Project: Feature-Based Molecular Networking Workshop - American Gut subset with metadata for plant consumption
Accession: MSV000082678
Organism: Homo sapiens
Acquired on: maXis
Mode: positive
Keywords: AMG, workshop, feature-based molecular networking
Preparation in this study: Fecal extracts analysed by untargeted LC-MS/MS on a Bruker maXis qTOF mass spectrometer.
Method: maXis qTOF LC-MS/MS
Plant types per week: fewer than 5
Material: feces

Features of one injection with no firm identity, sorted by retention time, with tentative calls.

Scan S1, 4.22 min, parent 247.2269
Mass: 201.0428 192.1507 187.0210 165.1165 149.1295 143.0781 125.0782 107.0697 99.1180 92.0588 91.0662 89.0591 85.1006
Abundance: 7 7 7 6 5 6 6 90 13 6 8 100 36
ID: Candidate ion formulas, none certain: C14H31O3+ (score 0.72, explains 49%). If right, neutral C14H30O3, [M+H]+. If C14H31O3+: fragments: 107.0697 C4H11O3+, 85.1006 C6H13+.

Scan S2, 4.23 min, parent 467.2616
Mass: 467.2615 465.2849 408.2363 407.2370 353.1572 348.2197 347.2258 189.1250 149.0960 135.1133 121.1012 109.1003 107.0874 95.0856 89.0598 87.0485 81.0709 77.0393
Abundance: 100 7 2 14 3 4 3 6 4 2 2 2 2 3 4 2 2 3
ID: Fragments with one fitting formula: 149.0960 C10H13O+, 135.1133 C5H15N2O2+, 121.1012 C9H13+, 95.0856 C7H11+, 89.0598 C4H9O2+. Often a marker: 89.0598 (polyethylene glycol unit); isomers are possible.

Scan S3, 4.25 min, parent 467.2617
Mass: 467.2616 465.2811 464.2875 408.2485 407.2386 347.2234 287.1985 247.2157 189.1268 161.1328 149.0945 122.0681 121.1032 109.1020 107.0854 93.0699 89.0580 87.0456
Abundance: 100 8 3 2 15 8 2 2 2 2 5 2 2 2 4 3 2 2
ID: Mass differences fit C6H12O6 to 287.1985. Assigned ions: 287.1985 C17H28NaO2+, 161.1328 C12H17+, 149.0945 C8H14NaO+, 109.1020 C8H13+, 107.0854 C8H11+, 93.0699 C7H9+. Tentative composition C23H40NaO8+.

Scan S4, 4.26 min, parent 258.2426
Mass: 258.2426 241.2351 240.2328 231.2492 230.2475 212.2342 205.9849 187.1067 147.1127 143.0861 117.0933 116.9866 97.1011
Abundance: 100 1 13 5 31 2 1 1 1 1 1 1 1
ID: Mass differences fit H2O to 240.2328, CO to 230.2475. Candidate ion formulas, none certain: C15H32NO2+ (score 0.91, explains 36%). If right, neutral C15H31NO2, [M+H]+. If C15H32NO2+: fragments: 240.2328 C15H30NO+, 230.2475 C14H32NO+.

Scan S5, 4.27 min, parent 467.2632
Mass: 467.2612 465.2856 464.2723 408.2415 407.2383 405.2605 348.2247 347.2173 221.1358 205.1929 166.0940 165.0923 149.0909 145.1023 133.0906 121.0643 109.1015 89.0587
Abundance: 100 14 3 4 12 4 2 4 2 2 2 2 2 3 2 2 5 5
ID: Fragments with one fitting formula: 109.1015 C8H13+.

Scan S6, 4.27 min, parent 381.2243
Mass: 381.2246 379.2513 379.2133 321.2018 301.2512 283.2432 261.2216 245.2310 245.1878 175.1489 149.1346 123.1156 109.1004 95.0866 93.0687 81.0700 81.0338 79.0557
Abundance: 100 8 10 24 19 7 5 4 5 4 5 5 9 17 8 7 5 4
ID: Tentative composition C19H34NaO6+. This scan alone may not settle the call.

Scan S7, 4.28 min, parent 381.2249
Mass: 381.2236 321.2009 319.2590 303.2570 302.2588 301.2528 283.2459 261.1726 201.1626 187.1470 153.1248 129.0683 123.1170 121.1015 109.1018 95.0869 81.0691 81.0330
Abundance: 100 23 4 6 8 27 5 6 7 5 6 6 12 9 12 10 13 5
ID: Mass differences fit C6H12O6 to 201.1626. Tentative composition C19H34NaO6+. This scan alone may not settle the call.

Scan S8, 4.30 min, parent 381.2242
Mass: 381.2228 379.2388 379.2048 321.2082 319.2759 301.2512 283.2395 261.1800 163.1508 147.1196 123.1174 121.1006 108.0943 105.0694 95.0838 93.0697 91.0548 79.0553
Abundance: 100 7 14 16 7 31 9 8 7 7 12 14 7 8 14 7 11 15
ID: Tentative composition C19H34NaO6+. This scan alone may not settle the call.
